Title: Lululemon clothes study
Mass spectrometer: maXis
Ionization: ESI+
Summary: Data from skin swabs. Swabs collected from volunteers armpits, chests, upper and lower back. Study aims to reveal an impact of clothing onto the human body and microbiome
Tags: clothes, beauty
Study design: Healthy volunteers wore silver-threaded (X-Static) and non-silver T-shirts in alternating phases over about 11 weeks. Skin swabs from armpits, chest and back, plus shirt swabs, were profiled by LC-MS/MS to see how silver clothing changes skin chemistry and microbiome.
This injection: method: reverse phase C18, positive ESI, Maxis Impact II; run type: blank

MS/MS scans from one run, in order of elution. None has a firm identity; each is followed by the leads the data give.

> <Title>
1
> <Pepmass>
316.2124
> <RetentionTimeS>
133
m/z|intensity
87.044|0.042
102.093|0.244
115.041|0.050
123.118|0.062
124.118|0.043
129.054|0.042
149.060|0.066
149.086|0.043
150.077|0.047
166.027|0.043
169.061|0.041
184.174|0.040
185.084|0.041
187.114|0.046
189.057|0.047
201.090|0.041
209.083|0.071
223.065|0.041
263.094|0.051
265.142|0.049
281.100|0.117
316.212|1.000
The ion is C16H30NO5+. A better scan would help confirm this.

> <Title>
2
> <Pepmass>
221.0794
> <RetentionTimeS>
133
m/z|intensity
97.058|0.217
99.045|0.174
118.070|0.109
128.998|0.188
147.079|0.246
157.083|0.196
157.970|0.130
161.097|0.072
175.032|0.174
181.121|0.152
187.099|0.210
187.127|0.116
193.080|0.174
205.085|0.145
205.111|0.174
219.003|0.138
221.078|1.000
The ion is C10H14NaO4+. This ion alone may not settle the call.

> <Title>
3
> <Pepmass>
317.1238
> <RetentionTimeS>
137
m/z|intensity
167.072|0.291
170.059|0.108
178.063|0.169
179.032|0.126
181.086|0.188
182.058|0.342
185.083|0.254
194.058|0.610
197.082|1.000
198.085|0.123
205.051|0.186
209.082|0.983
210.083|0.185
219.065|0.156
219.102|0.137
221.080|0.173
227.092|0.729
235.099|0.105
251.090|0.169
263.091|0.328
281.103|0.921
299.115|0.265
C14H21O8+; most likely C14H20O8 as [M+H]+. No structure assigned. Estimated probability 0.83.
Peak assignments: 167.072 = C9H11O3+; 181.086 = C10H13O3+; 185.083 = C9H13O4+; 197.082 = C10H13O4+; 205.051 = C11H9O4+; 209.082 = C11H13O4+; 219.065 = C12H11O4+; 219.102 = C13H15O3+; 221.080 = C12H13O4+; 227.092 = C11H15O5+; 235.099 = C13H15O4+; 251.090 = C13H15O5+; 263.091 = C14H15O5+; 281.103 = C14H17O6+; 299.115 = C14H19O7+

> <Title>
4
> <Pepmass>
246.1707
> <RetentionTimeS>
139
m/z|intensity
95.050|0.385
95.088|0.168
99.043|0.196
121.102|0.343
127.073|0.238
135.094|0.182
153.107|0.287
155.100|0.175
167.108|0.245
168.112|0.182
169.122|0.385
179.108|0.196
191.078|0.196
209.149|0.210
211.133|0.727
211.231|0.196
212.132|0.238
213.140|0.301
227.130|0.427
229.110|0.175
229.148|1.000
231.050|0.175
Tentative composition C12H24NO4+.

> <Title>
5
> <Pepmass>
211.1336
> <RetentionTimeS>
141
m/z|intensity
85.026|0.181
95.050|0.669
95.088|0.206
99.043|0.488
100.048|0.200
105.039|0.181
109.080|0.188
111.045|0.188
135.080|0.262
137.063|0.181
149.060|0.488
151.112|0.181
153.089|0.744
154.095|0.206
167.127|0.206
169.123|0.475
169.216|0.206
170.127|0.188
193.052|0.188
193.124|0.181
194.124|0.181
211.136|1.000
Tentative composition C12H19O3+.

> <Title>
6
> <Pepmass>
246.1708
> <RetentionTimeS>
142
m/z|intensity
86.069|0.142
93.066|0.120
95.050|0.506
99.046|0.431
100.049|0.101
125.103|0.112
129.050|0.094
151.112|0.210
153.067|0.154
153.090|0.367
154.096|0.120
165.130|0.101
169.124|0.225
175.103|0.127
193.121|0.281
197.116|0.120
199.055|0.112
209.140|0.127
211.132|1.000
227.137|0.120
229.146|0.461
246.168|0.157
Tentative composition C12H24NO4+. Estimated probability 0.72.
Peak assignments: 95.050 = C6H7O+; 99.046 = C5H7O2+; 151.112 = C10H15O+; 153.090 = C9H13O2+; 169.124 = C10H17O2+; 193.121 = C12H17O2+; 197.116 = C11H17O3+; 211.132 = C12H19O3+; 246.168 = C12H24NO4+ precursor

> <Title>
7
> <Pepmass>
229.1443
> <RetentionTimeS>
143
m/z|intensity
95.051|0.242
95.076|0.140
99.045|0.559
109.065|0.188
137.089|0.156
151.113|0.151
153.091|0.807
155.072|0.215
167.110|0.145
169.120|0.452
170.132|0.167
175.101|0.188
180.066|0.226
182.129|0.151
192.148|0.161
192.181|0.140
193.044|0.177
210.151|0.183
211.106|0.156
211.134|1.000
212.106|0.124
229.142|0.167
Tentative composition C12H21O4+. Estimated probability 0.57.
Possible structures for C12H20O4 [M+H]+ (probability): COC1CC2OC3(CCCCC3)OC2CO1, p=0.18; COC1OC2(C)CCC3CCCCC31OO2, p=0.04; not listed, p=0.78
Peak assignments: 95.051 = C6H7O+; 99.045 = C5H7O2+; 109.065 = C7H9O+; 151.113 = C10H15O+; 153.091 = C9H13O2+; 211.134 = C12H19O3+; 229.142 = C12H21O4+ precursor

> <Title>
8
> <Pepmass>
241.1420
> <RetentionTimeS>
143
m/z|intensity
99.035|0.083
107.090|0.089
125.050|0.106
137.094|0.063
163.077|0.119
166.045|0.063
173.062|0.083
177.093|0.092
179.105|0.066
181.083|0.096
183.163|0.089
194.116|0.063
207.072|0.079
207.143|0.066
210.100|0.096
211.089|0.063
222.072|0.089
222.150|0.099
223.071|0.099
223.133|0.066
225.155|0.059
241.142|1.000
Tentative composition C13H21O4+. A better scan would help confirm this.

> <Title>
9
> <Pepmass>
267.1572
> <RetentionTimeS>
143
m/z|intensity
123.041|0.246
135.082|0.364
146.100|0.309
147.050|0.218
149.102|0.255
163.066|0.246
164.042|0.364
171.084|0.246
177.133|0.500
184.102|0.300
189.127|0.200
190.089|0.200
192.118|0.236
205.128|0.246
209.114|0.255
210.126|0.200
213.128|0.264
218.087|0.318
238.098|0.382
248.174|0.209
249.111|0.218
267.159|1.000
Tentative composition C15H23O4+. A better scan would help confirm this. Much of the strong signal is not assigned to this ion.

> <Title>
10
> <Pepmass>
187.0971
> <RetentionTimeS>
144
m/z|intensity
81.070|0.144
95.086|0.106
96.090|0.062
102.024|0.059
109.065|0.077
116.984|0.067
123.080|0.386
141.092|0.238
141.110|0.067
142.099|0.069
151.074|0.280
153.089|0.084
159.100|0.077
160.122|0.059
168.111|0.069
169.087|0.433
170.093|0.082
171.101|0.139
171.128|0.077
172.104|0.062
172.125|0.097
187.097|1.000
C9H15O4+; most likely C9H14O4 as [M+H]+. No structure assigned. A better scan would help confirm this. Estimated probability 0.83.
Peak assignments: 81.070 = C6H9+; 95.086 = C7H11+; 109.065 = C7H9O+; 123.080 = C8H11O+; 141.092 = C8H13O2+; 151.074 = C9H11O2+; 169.087 = C9H13O3+; 187.097 = C9H15O4+ precursor

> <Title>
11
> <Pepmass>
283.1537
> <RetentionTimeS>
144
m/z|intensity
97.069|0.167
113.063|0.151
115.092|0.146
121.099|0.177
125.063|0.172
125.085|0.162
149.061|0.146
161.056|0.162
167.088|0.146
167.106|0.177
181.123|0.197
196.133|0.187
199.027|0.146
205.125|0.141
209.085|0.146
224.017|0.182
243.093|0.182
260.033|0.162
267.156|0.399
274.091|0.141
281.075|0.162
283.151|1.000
Tentative composition C15H23O5+. A better scan would help confirm this. Much of the strong signal is not assigned to this ion.

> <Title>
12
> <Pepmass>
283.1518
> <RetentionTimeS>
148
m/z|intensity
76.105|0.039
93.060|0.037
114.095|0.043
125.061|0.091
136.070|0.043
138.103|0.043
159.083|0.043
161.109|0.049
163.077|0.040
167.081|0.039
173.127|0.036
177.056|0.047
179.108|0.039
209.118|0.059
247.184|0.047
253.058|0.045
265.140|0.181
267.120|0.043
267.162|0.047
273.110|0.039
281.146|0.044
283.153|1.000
Tentative composition C15H23O5+. A better scan would help confirm this.

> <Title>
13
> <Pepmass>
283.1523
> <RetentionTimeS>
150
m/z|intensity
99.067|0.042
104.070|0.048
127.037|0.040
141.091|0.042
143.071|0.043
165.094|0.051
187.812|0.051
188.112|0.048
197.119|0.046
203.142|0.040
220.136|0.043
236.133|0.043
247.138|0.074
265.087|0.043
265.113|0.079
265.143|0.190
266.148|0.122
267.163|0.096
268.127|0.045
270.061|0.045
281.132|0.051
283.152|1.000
Tentative composition C15H23O5+. A better scan would help confirm this.

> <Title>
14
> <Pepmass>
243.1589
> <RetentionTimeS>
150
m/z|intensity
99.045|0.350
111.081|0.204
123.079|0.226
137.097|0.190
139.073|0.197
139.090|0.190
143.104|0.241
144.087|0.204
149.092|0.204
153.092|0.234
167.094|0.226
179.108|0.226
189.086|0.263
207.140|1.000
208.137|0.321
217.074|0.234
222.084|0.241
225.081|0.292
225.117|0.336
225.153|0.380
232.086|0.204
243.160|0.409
Tentative composition C13H23O4+. Much of the strong signal is not assigned to this ion.

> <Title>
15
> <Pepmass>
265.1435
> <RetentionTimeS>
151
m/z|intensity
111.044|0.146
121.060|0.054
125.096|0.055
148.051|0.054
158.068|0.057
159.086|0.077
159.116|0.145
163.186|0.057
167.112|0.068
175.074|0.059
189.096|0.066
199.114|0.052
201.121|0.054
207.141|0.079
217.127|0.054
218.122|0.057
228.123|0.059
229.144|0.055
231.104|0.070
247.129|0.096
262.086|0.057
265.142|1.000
The ion is C15H21O4+.

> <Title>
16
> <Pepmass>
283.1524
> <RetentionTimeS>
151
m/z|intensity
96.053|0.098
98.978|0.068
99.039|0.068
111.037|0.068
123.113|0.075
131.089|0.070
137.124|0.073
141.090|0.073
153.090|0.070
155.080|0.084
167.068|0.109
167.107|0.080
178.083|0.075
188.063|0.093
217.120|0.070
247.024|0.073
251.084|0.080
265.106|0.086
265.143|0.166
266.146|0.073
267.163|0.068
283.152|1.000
Tentative composition C15H23O5+. A better scan would help confirm this.

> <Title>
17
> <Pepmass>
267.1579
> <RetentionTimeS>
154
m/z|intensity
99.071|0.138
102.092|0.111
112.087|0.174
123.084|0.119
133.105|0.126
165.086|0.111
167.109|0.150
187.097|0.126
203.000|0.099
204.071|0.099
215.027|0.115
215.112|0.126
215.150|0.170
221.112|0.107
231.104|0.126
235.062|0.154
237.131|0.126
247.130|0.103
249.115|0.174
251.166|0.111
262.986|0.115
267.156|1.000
Tentative composition C15H23O4+. A better scan would help confirm this. Much of the strong signal is not assigned to this ion.

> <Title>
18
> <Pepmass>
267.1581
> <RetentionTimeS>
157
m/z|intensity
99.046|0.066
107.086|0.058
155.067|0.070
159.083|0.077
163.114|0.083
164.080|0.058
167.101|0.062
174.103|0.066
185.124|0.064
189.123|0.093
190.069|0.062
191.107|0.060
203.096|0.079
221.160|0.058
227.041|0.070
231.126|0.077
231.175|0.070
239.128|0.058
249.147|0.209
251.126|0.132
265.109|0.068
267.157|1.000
[M+H]+ of C15H22O4; best candidate, uncertain: CC1=COC2OC3(C)CCC4C(C)CCC1C24OO3.

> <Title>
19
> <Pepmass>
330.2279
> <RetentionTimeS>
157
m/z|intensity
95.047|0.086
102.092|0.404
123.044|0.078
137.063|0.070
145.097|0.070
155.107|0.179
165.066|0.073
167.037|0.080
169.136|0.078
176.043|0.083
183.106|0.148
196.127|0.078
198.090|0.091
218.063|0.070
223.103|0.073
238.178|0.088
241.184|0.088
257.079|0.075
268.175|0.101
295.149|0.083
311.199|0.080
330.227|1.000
The ion is C17H32NO5+. A better scan would help confirm this.

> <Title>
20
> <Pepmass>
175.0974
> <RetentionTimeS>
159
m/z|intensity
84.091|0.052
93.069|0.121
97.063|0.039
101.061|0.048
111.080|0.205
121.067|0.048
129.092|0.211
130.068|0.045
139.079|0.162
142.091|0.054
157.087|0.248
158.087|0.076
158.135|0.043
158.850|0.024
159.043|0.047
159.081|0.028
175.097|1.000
C8H15O4+; most likely C8H14O4 as [M+H]+. No structure assigned. Estimated probability 0.76.
Peak assignments: 93.069 = C7H9+; 97.063 = C6H9O+; 101.061 = C5H9O2+; 111.080 = C7H11O+; 121.067 = C8H9O+; 129.092 = C7H13O2+; 157.087 = C8H13O3+; 175.097 = C8H15O4+ precursor

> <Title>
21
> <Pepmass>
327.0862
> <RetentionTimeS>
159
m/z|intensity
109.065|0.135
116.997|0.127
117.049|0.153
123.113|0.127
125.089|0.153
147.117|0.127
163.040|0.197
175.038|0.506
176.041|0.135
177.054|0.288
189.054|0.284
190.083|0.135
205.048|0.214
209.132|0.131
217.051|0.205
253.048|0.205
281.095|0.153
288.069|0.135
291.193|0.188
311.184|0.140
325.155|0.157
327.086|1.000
Tentative composition C18H15O6+.

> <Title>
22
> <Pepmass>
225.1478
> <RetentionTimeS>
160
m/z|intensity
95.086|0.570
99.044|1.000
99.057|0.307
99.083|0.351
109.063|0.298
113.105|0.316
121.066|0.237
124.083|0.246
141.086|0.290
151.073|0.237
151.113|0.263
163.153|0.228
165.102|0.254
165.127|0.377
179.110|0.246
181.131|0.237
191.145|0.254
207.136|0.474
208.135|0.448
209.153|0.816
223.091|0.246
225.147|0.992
The ion is C13H21O3+.
